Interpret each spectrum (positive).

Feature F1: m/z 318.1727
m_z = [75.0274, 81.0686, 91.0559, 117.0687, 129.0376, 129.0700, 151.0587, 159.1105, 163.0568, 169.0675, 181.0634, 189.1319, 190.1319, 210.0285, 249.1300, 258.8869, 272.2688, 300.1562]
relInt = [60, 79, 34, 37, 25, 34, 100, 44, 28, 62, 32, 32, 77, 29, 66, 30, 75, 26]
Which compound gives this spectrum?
Precursor loses C5H7NO3 to 189.1319. No formula scored well. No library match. Observed at 841 s.

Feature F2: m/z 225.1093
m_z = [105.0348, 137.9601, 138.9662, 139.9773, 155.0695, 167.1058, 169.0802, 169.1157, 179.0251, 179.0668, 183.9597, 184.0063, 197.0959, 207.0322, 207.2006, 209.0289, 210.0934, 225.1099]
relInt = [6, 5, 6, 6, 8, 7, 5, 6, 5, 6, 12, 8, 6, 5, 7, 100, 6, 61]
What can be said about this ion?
Ion formula probably C12H17O4+. This scan alone may not settle the call. Observed at 859 s.

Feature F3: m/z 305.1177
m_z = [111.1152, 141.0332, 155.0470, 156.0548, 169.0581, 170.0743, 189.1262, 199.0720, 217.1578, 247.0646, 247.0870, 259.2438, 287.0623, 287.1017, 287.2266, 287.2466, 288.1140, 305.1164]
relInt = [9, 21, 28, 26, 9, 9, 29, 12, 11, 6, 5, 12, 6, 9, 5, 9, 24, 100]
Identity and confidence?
Small ions: 111.1152 C8H15+. No formula scored well. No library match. Observed at 870 s.

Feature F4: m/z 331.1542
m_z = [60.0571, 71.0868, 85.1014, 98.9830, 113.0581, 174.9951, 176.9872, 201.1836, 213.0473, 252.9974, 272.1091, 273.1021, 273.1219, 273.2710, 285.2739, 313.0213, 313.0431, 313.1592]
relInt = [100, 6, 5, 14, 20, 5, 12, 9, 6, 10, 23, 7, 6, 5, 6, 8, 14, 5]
ann = ["", "C5H11+", "C6H13+", "", "C6H9O2+", "", "", "", "", "", "", "", "", "", "", "", "", ""]
Best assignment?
Ion formula probably C19H23O5+. This scan alone may not settle the call. Observed at 875 s.
Possible structures for C19H22O5 [M+H]+ (probability): 10% Tetrahydrosappanone A Trimethyl Ether, COc1ccc2c(c1)OCC(Cc1ccc(OC)c(OC)c1)C2O; 90% something else

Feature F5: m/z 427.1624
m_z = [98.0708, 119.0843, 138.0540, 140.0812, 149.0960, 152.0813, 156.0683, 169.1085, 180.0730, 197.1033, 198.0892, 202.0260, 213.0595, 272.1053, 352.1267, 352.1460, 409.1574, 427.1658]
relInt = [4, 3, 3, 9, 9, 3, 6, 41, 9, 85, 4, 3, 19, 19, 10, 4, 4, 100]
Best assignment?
Formula candidates: C21H23N4O6+ (score 0.08, explains 91%). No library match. Observed at 895 s.

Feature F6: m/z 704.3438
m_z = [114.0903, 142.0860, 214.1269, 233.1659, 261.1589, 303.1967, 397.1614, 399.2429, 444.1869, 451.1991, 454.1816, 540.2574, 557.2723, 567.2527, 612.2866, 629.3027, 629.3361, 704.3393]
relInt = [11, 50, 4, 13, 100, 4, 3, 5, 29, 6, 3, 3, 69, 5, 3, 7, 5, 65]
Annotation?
Formula candidates: C32H54N3O12S+ (score 0.09, explains 100%). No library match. Observed at 920 s.

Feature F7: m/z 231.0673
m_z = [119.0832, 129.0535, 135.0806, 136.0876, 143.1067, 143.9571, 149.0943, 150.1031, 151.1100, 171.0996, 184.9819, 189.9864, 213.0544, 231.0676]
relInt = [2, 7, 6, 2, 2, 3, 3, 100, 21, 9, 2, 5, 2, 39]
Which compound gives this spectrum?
Precursor loses SO3 to 151.1100. Formula candidates: C10H15O4S+ (score 0.13, explains 41%). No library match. Observed at 953 s.

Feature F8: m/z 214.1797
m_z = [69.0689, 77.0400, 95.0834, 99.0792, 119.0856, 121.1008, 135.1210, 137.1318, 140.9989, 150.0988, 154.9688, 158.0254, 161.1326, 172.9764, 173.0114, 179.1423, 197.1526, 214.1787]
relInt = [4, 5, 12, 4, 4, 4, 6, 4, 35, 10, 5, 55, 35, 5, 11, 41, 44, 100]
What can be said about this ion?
Ion formula C12H24NO2+; adduct and structure open. Observed at 956 s.

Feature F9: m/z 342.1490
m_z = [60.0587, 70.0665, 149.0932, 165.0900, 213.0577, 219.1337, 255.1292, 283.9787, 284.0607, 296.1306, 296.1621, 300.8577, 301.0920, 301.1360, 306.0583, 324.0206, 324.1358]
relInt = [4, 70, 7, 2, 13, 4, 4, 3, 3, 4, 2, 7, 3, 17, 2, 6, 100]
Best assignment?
Small ions: 70.0665 C4H8N+. Often a marker: 70.0665 (proline immonium); isomers are possible. Formula candidates: C15H24N3O4S+ (score 0.14, explains 72%). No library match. Observed at 980 s.

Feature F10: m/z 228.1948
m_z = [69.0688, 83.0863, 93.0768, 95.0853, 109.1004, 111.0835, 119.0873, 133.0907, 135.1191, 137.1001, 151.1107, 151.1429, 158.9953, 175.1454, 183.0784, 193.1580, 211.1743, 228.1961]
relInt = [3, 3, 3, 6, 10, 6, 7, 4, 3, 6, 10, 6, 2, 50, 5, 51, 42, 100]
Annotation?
Ion formula C13H26NO2+; adduct and structure open. This scan alone may not settle the call. Observed at 1019 s.

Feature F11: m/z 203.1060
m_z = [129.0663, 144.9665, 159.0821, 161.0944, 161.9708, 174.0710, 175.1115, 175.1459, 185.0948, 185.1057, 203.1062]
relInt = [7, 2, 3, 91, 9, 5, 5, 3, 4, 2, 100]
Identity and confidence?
Ion formula C13H15O2+; adduct and structure open. This ion alone may not settle the call. Observed at 1075 s.

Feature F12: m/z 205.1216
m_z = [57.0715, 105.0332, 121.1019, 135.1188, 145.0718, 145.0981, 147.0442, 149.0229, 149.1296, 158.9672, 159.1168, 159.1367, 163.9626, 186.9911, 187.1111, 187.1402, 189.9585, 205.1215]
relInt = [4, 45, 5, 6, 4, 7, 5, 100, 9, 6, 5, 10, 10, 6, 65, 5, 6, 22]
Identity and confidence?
Ion formula probably C13H17O2+. Observed at 1082 s.

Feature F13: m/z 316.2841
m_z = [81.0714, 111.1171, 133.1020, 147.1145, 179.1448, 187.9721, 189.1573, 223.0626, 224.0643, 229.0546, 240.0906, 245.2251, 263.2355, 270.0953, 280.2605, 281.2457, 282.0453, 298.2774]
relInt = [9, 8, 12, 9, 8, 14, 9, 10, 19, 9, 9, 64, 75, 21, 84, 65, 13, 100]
ann = ["C6H9+", "C8H15+", "C10H13+ loss of C8H25NO3", "", "", "", "", "", "", "", "", "C18H29+ loss of H9NO3", "C18H31O+ loss of 2 H2O + NH3", "", "", "C18H33O2+ loss of H2O + NH3", "", "C18H36NO2+ loss of H2O"]
Identity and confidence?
Likely formula C18H37NO3 ([M+H]+, ion C18H38NO3+). Observed at 1095 s.

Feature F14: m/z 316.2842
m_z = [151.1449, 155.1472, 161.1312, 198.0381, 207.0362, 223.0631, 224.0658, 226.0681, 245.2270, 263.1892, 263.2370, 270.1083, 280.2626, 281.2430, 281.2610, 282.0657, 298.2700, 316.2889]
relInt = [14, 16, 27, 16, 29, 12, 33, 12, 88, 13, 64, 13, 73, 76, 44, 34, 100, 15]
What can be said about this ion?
Ion formula C18H38NO3+; adduct and structure open. Observed at 1106 s.

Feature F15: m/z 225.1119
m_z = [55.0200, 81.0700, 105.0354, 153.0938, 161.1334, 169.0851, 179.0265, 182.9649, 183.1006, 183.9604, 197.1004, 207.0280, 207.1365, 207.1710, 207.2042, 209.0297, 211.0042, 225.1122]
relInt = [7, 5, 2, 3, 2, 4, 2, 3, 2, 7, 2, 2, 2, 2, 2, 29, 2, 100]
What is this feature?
Ion formula probably C12H17O4+. The call may need more than this one scan. Observed at 1137 s.

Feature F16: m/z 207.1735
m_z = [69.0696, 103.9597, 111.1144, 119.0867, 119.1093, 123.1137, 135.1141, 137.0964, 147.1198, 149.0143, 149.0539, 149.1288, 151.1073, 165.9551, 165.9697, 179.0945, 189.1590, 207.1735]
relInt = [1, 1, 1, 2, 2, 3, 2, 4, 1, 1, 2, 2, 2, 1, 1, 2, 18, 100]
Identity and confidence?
Ion formula C14H23O+; adduct and structure open. Observed at 1160 s.

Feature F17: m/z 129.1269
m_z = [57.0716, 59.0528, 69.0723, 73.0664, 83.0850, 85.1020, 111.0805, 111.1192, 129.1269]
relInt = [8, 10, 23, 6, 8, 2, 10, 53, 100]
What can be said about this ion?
Ion formula probably C8H17O+. This scan alone may not settle the call. Observed at 1161 s.

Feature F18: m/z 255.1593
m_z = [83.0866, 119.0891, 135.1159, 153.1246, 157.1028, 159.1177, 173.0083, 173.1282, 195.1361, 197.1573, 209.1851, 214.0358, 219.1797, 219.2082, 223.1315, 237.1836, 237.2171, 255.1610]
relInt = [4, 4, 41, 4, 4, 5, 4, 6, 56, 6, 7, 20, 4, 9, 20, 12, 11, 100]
ann = ["C6H11+ loss of C8H12O4", "", "C10H15+ loss of C4H8O4", "", "C12H13+ loss of C2H10O4", "C12H15+ loss of C2H8O4", "", "", "C12H19O2+ loss of C2H4O2", "", "", "", "", "", "C13H19O3+ loss of CH4O", "", "", "C14H23O4+ precursor"]
What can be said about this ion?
Ion formula probably C14H23O4+. Observed at 1186 s.
Possible structures for C14H22O4 [M+H]+ (probability): 21% COC(=O)C1CCC2CC(C(=O)OC)CCC2C1; 5% CC(=O)OC1CC2(C)C(OC(C)=O)CC1C2(C)C; 3% COC(=O)C1CCC2CC(OC(C)=O)CCC2C1; 71% something else

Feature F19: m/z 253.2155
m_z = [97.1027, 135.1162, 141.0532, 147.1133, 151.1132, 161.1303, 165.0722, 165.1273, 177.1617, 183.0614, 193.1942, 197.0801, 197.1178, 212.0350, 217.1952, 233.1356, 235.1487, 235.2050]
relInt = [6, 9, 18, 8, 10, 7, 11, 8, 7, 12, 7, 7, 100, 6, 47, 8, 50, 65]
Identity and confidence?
Ion formula probably C16H29O2+. Observed at 1208 s.

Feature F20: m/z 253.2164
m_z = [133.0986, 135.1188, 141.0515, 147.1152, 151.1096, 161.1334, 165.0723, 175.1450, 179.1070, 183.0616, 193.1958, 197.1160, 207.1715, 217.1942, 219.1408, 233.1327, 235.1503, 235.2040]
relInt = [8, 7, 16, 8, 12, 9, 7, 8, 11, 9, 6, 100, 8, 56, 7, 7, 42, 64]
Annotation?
Ion formula probably C16H29O2+. Observed at 1211 s.

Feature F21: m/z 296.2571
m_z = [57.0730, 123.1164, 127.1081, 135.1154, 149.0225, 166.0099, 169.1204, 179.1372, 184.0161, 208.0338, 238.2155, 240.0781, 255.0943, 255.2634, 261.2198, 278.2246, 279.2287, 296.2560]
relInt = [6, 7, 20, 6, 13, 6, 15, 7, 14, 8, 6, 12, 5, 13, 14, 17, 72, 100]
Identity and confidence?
Ion formula probably C18H34NO2+. Observed at 1223 s.

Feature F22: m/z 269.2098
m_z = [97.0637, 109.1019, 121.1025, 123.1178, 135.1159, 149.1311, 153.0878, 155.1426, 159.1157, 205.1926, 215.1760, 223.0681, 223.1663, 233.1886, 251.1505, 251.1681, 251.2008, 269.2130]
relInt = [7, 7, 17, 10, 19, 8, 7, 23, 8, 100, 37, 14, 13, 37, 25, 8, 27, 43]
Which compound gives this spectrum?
Ion formula probably C16H29O3+. Observed at 1253 s.

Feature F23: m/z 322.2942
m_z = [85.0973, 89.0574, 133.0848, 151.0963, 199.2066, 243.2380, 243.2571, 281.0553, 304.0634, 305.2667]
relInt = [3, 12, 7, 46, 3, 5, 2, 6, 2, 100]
ann = ["", "", "", "C6H15O4+ loss of C11H25N", "", "", "", "", "", "C17H37O4+ loss of NH3"]
Which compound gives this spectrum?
Likely formula C17H36O4 ([M+NH4]+, ion C17H40NO4+). This scan alone may not settle the call. Observed at 1275 s.
Possible structures for C17H36O4 [M+NH4]+ (probability): 33% 2-[2-(2-undecoxyethoxy)ethoxy]ethanol, CCCCCCCCCCCOCCOCCOCCO; 6% 2-[2-[2-(9-methyldecoxy)ethoxy]ethoxy]ethanol, CC(C)CCCCCCCCOCCOCCOCCO; 3% 2-[2-[2-(8-methyldecoxy)ethoxy]ethoxy]ethanol, CCC(C)CCCCCCCOCCOCCOCCO; 58% something else

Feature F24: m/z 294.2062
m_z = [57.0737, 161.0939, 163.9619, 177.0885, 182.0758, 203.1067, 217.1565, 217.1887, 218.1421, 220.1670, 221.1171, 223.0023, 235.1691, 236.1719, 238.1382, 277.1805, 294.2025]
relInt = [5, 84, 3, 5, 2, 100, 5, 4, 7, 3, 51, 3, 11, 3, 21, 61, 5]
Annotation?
Ion formula C17H28NO3+; adduct and structure open. This scan alone may not settle the call. Some main peaks are unassigned, so the spectrum may be mixed. Observed at 1287 s.

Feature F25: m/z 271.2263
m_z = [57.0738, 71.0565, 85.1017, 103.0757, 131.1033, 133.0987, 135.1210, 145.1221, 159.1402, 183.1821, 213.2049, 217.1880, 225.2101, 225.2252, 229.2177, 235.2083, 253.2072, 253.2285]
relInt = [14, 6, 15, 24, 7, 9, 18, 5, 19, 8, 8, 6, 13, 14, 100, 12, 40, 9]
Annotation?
Precursor loses C2H2O to 229.2177. Small ions: 159.1402 C9H19O2+, 85.1017 C6H13+. No formula scored well. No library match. Observed at 1307 s.

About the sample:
Instrument: TripleTOF 5600
Study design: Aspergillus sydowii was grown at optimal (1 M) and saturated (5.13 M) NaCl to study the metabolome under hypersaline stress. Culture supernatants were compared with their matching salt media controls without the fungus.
Sample: method: TripleTOF 5600+ positive, Phenyl-Hexyl nanoLC; run type: blank
Data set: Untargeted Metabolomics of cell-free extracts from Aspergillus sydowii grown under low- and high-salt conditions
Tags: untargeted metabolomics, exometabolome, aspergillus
